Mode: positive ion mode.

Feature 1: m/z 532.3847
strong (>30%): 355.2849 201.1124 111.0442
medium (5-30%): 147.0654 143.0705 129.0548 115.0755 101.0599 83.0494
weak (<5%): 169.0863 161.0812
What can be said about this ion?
Low-mass fragments fit 147.0654 C6H11O4+, 143.0705 C7H11O3+, 129.0548 C6H9O3+, 115.0755 C6H11O2+, 111.0442 C6H7O2+, 101.0599 C5H9O2+, 83.0494 C5H7O+. It comes off at 11.5 min.

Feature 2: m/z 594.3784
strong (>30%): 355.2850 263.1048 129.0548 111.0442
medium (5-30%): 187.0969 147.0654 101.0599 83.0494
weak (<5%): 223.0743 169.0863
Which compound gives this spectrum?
Low-mass fragments fit 147.0654 C6H11O4+, 129.0548 C6H9O3+, 111.0442 C6H7O2+, 101.0599 C5H9O2+, 83.0494 C5H7O+. It comes off at 11.7 min.

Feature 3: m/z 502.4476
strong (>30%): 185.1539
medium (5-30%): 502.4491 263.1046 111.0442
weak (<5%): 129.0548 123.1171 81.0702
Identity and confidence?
Low-mass fragments fit 111.0442 C6H7O2+. It comes off at 11.8 min.

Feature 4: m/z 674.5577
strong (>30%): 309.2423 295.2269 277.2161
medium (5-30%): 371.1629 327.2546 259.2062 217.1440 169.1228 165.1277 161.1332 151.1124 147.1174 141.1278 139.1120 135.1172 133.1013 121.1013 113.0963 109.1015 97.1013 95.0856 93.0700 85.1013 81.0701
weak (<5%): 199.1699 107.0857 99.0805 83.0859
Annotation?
Low-mass fragments fit 165.1277 C11H17O+, 141.1278 C9H17O+, 139.1120 C9H15O+, 121.1013 C9H13+, 113.0963 C7H13O+, 97.1013 C7H13+, 95.0856 C7H11+, 81.0701 C6H9+. It comes off at 12.0 min.

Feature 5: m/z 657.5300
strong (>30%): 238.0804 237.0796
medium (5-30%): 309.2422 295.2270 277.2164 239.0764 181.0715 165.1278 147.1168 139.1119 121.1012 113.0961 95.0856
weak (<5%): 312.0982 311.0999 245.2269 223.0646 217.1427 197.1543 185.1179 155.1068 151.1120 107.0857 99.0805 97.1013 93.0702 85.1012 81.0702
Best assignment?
Low-mass fragments fit 165.1278 C11H17O+, 147.1168 C11H15+, 139.1119 C9H15O+, 121.1012 C9H13+, 113.0961 C7H13O+, 95.0856 C7H11+. It comes off at 12.3 min.

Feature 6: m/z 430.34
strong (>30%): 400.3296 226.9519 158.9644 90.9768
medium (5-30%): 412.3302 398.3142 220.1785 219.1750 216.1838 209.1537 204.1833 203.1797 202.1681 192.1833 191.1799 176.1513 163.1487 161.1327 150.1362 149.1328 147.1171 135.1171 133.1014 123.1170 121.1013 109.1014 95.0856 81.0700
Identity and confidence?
Ion formula probably C28H45O3+. The selected precursor is its M+1 isotope peak. It comes off at 12.5 min.

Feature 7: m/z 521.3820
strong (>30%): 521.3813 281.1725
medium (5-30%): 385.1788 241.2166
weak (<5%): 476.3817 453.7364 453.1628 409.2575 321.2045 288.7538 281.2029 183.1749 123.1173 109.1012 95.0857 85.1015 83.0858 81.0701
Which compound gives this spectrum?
Low-mass fragments fit 109.1012 C8H13+, 95.0857 C7H11+. It comes off at 12.8 min.

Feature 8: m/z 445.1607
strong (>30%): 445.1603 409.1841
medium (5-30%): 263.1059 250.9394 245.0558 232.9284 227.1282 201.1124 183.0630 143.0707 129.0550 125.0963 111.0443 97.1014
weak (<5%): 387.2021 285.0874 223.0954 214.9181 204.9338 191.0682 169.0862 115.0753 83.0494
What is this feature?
Low-mass fragments fit 143.0707 C7H11O3+, 129.0550 C6H9O3+, 125.0963 C8H13O+, 111.0443 C6H7O2+, 97.1014 C7H13+. It comes off at 13.2 min.

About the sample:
Source given for the study: environmental samples
Mass spectrometer: Q Exactive
Preparation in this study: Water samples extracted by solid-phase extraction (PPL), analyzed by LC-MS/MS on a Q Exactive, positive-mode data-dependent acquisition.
Setting: coral reef, Moorea
Material: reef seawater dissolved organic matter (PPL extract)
Extract: solid-phase extraction (PPL)
Study: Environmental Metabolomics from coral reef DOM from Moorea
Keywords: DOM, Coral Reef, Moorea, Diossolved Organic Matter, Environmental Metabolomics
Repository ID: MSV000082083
